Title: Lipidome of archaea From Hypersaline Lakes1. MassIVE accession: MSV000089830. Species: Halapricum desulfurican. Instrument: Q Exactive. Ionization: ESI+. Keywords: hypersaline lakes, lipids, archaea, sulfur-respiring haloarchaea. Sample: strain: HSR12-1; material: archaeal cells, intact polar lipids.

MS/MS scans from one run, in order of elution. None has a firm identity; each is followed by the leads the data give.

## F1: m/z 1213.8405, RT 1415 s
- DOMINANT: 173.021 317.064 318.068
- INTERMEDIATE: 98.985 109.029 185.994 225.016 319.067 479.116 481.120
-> By mass alone: 109.029 C6H5O2+.

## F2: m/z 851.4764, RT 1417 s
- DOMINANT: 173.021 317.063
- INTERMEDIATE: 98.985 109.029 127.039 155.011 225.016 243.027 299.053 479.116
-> By mass alone: 127.039 C6H7O3+, 109.029 C6H5O2+.

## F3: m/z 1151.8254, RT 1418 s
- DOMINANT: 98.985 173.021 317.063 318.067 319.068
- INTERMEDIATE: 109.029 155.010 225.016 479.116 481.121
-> By mass alone: 109.029 C6H5O2+.

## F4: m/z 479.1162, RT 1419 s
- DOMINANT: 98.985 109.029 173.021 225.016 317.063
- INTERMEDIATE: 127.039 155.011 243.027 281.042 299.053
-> Mass differences fit C6H10O5 to 317.063, C6H12O6 to 299.053, C12H20O10 to 155.011. By mass alone: 127.039 C6H7O3+, 109.029 C6H5O2+.

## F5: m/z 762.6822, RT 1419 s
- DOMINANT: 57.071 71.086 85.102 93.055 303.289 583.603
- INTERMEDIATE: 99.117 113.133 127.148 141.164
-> By mass alone: 113.133 C8H17+, 99.117 C7H15+, 93.055 C3H9O3+, 85.102 C6H13+.

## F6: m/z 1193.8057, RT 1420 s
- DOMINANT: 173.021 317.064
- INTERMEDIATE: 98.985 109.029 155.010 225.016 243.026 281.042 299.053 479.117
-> By mass alone: 109.029 C6H5O2+.

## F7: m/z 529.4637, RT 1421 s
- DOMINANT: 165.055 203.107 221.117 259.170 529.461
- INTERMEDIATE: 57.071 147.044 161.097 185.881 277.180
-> [M+H]+ of C35H60O3; a weak lead is CCCCCCCCCCCCCCCCCCOC(=O)C=Cc1cc(C(C)(C)C)c(O)c(C(C)(C)C)c1 or something close to it.
Chance of each structure for C35H60O3 [M+H]+: CCCCCCCCCCCCCCCCCCOC(=O)C=Cc1cc(C(C)(C)C)c(O)c(C(C)(C)C)c1: 66%; other: 34%
Peak formulas, by exact mass: 57.071 C4H9+; 147.044 C9H7O2+; 161.097 C11H13O+; 165.055 C9H9O3+; 203.107 C13H15O2+; 221.117 C13H17O3+; 259.170 C17H23O2+; 277.180 C17H25O3+; 529.461 precursor

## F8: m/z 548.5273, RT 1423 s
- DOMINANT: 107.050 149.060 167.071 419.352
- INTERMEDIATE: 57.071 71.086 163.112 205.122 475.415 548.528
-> By mass alone: 107.050 C7H7O+, 71.086 C5H11+.

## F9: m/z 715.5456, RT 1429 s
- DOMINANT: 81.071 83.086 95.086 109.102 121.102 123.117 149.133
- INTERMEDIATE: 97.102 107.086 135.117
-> Tentative composition C51H71O2+.
Peak formulas, by exact mass: 81.071 C6H9+; 83.086 C6H11+; 95.086 C7H11+; 97.102 C7H13+; 107.086 C8H11+; 109.102 C8H13+; 121.102 C9H13+; 123.117 C9H15+; 135.117 C10H15+; 149.133 C11H17+

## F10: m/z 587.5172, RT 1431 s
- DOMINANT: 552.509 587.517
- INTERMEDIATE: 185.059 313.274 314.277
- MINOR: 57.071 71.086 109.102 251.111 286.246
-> By mass alone: 109.102 C8H13+, 71.086 C5H11+.

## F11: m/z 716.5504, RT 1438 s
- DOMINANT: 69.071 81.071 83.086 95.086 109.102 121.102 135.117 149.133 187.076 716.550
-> By mass alone: 121.102 C9H13+, 109.102 C8H13+, 95.086 C7H11+, 83.086 C6H11+, 81.071 C6H9+.

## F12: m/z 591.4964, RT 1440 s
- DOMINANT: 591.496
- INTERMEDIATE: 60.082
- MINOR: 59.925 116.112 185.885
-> The ion is C35H68NaO5+. Another ion of the same compound would help confirm this.

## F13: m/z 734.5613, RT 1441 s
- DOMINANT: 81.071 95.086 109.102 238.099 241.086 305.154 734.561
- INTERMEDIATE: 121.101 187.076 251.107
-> By mass alone: 121.101 C9H13+, 109.102 C8H13+, 95.086 C7H11+, 81.071 C6H9+.

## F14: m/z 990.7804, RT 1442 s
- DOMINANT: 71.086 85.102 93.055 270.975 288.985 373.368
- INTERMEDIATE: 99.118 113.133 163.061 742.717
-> By mass alone: 163.061 C6H11O5+, 113.133 C8H17+, 99.118 C7H15+, 93.055 C3H9O3+, 85.102 C6H13+.

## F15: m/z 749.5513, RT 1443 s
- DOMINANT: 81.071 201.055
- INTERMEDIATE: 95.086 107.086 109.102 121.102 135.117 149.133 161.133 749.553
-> Tentative composition C51H73O4+. Another ion of the same compound would help confirm this.
Peak formulas, by exact mass: 81.071 C6H9+; 95.086 C7H11+; 107.086 C8H11+; 109.102 C8H13+; 121.102 C9H13+; 135.117 C10H15+; 149.133 C11H17+; 161.133 C12H17+; 201.055 C12H9O3+; 749.553 precursor

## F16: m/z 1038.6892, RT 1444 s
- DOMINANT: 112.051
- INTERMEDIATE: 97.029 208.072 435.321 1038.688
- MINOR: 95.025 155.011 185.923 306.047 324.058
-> [M+H]+ of C52H101N3O13P2; a weak lead is CDP-2,3-bis-O-(phytanyl)-glycerol, CC(C)CCCC(C)CCCC(C)CCCC(C)CCOCC(COP(=O)(O)OP(=O)(O)OCC1OC(n2ccc(N)nc2=O)C(O)C1O)OCCC(C)CCCC(C)CCCC(C)CCCC(C)C or something close to it.
Chance of each structure for C52H101N3O13P2 [M+H]+: CDP-2,3-bis-O-(phytanyl)-glycerol, CC(C)CCCC(C)CCCC(C)CCCC(C)CCOCC(COP(=O)(O)OP(=O)(O)OCC1OC(n2ccc(N)nc2=O)C(O)C1O)OCCC(C)CCCC(C)CCCC(C)CCCC(C)C: 30%; other: 70%
Peak formulas, by exact mass: 97.029 C5H5O2+; 112.051 C4H6N3O+; 1038.688 precursor

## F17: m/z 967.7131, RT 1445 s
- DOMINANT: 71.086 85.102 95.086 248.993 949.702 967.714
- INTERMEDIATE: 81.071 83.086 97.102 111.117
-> By mass alone: 111.117 C8H15+, 97.102 C7H13+, 95.086 C7H11+, 85.102 C6H13+, 83.086 C6H11+, 81.071 C6H9+.

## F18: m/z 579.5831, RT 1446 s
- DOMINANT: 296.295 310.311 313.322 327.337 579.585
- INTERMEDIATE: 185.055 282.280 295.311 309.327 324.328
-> The ion is C37H75N2O2+.

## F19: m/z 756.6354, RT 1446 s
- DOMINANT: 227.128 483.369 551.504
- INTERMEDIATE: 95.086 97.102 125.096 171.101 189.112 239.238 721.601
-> Tentative composition C44H86NO8+.
Peak formulas, by exact mass: 95.086 C7H11+; 97.102 C7H13+; 125.096 C8H13O+; 171.101 C9H15O3+; 189.112 C9H17O4+; 227.128 C12H19O4+; 239.238 C16H31O+; 483.369 C28H51O6+; 551.504 C35H67O4+; 721.601 C44H81O7+ (H2O + NH3 lost)

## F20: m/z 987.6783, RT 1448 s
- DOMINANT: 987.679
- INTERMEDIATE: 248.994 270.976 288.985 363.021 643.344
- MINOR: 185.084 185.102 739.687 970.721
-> No annotation.

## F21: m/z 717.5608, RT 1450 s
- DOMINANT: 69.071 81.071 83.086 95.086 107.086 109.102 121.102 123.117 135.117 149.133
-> C51H73O2+; most likely C51H72O2 as [M+H]+. No structure assigned.
Chance of each structure for C51H72O2 [M+H]+: MK-8, CC(C)=CCCC(C)=CCCC(C)=CCCC(C)=CCCC(C)=CCCC(C)=CCCC(C)=CCCC(C)=CCC1=C(C)C(=O)c2ccccc2C1=O: 10%; CCC(C)=CCCC(C)=CCCC(C)=CCCC(C)=CCCC(C)=CCCC(C)=CCCC(C)=CCCC(C)=CCC1=CC(=O)c2ccccc2C1=O: 10%; other: 80%
Peak formulas, by exact mass: 69.071 C5H9+; 81.071 C6H9+; 83.086 C6H11+; 95.086 C7H11+; 107.086 C8H11+; 109.102 C8H13+; 121.102 C9H13+; 123.117 C9H15+; 135.117 C10H15+; 149.133 C11H17+

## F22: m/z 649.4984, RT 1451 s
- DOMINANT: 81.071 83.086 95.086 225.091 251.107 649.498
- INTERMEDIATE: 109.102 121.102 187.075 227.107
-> [M+H]+ of C46H64O2; a weak lead is menaquinone-7, CC(C)=CCCC(C)=CCCC(C)=CCCC(C)=CCCC(C)=CCCC(C)=CCCC(C)=CCC1=C(C)C(=O)c2ccccc2C1=O or something close to it.
Chance of each structure for C46H64O2 [M+H]+: menaquinone-7, CC(C)=CCCC(C)=CCCC(C)=CCCC(C)=CCCC(C)=CCCC(C)=CCCC(C)=CCC1=C(C)C(=O)c2ccccc2C1=O: 22%; CC=C(CCC=C(C)CCC=C(C)CCC=C(C)CCC=C(C)CCC=C(C)CCC=C(C)C)CC1=C(C)C(=O)c2ccccc2C1=O: 5%; CC(C)=CCCC(C)=CCCC(C)=CCCC(C)=CC(CC=C(C)CCC=C(C)CCC=C(C)C)C1=C(C)C(=O)c2ccccc2C1=O: 5%; other: 68%
Peak formulas, by exact mass: 81.071 C6H9+; 83.086 C6H11+; 95.086 C7H11+; 109.102 C8H13+; 121.102 C9H13+; 187.075 C12H11O2+; 225.091 C15H13O2+; 227.107 C15H15O2+; 251.107 C17H15O2+; 649.498 precursor

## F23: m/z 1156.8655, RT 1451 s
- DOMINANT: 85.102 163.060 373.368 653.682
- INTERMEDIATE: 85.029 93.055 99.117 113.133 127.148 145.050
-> C61H122NO18+; most likely C61H118O18 as [M+NH4]+. No structure assigned.
Chance of each structure for C61H118O18 [M+NH4]+: CC(C)CCCC(C)CCCC(C)CCCC(C)CCOCC(COC1OC(CO)C(OC2OC(CO)C(OC3OC(CO)C(O)C(O)C3O)C(O)C2O)C(O)C1O)OCCC(C)CCCC(C)CCCC(C)CCCC(C)C: 9%; CC(C)CCCC(C)CCCC(C)CCCC(C)CCOCC(COC1OC(CO)C(O)C(O)C1OC1OC(COC2OC(CO)C(O)C(O)C2O)C(O)C(O)C1O)OCCC(C)CCCC(C)CCCC(C)CCCC(C)C: 9%; CC(C)CCCC(C)CCCC(C)CCCC(C)CCOCC(COC1OC(COC2OC(COC3OC(CO)C(O)C(O)C3O)C(O)C(O)C2O)C(O)C(O)C1O)OCCC(C)CCCC(C)CCCC(C)CCCC(C)C: 9%; CC(C)CCCC(C)CCCC(C)CCCC(C)CCOCC(COCCC(C)CCCC(C)CCCC(C)CCCC(C)C)OC1OC(CO)C(OC2OC(CO)C(OC3OC(CO)C(O)C(O)C3O)C(O)C2O)C(O)C1O: 4%; CC(C)CCCC(C)CCCC(C)CCCC(C)CCOCC(COCCC(C)CCCC(C)CCCC(C)CCCC(C)C)OC1OC(CO)C(OC2OC(CO)C(O)(C3OC(CO)C(O)C(O)C3O)C(O)C2O)C(O)C1O: 4%; other: 65%
Peak formulas, by exact mass: 85.029 C4H5O2+; 85.102 C6H13+; 93.055 C3H9O3+; 99.117 C7H15+; 113.133 C8H17+; 127.148 C9H19+; 145.050 C6H9O4+; 163.060 C6H11O5+

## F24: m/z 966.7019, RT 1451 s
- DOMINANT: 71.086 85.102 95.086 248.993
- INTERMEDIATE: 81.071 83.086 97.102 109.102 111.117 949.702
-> By mass alone: 111.117 C8H15+, 109.102 C8H13+, 97.102 C7H13+, 95.086 C7H11+, 85.102 C6H13+, 83.086 C6H11+, 81.071 C6H9+.

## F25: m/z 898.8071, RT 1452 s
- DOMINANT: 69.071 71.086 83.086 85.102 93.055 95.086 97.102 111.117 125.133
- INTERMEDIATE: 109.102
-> By mass alone: 125.133 C9H17+, 111.117 C8H15+, 109.102 C8H13+, 97.102 C7H13+, 95.086 C7H11+, 93.055 C3H9O3+, 85.102 C6H13+, 83.086 C6H11+, 71.086 C5H11+.

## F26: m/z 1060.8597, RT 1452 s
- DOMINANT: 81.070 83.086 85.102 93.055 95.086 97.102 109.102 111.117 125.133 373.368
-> Tentative composition C60H118NO13+.
Peak formulas, by exact mass: 81.070 C6H9+; 83.086 C6H11+; 85.102 C6H13+; 93.055 C3H9O3+; 95.086 C7H11+; 97.102 C7H13+; 109.102 C8H13+; 111.117 C8H15+; 125.133 C9H17+

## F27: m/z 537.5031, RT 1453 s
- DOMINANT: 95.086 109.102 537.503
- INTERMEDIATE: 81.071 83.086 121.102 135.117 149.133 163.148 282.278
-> By mass alone: 121.102 C9H13+, 109.102 C8H13+, 95.086 C7H11+, 83.086 C6H11+, 81.071 C6H9+.

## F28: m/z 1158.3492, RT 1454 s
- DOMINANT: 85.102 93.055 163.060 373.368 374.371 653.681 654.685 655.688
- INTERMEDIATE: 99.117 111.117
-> By mass alone: 111.117 C8H15+, 99.117 C7H15+, 93.055 C3H9O3+, 85.102 C6H13+.

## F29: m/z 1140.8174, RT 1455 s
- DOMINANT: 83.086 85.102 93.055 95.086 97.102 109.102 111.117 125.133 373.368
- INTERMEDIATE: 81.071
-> By mass alone: 125.133 C9H17+, 111.117 C8H15+, 109.102 C8H13+, 97.102 C7H13+, 95.086 C7H11+, 93.055 C3H9O3+, 85.102 C6H13+, 83.086 C6H11+, 81.071 C6H9+.

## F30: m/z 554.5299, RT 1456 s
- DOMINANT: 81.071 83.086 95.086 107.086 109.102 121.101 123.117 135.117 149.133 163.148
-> Formula candidates: C38H68NO+ 0.86. If right, neutral C38H67NO, [M+H]+. Assuming C38H68NO+: assigned ions: 163.148 C12H19+, 149.133 C11H17+, 135.117 C10H15+, 123.117 C9H15+, 121.101 C9H13+, 109.102 C8H13+, 107.086 C8H11+, 95.086 C7H11+, 83.086 C6H11+, 81.071 C6H9+.

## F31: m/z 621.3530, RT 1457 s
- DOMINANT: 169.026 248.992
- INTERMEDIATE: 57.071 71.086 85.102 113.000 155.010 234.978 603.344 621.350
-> C27H59O11P2+; most likely C27H58O11P2 as [M+H]+. No structure assigned.
Peak formulas, by exact mass: 57.071 C4H9+; 71.086 C5H11+; 85.102 C6H13+; 113.000 CH6O4P+; 155.010 C3H8O5P+; 169.026 C4H10O5P+; 234.978 C3H9O8P2+; 603.344 C27H57O10P2+ (H2O lost); 621.350 precursor

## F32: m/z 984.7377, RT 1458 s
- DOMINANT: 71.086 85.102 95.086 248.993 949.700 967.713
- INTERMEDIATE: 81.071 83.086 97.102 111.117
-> Mass differences fit NH3 to 967.713. By mass alone: 111.117 C8H15+, 97.102 C7H13+, 95.086 C7H11+, 85.102 C6H13+, 83.086 C6H11+, 81.071 C6H9+, 71.086 C5H11+.

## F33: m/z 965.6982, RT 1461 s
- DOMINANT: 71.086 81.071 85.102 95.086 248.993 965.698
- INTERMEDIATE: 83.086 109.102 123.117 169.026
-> By mass alone: 123.117 C9H15+, 109.102 C8H13+, 95.086 C7H11+, 85.102 C6H13+, 83.086 C6H11+, 81.071 C6H9+.

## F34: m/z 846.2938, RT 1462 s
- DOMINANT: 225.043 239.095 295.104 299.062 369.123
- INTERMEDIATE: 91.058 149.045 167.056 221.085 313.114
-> Likely siloxane background ion.
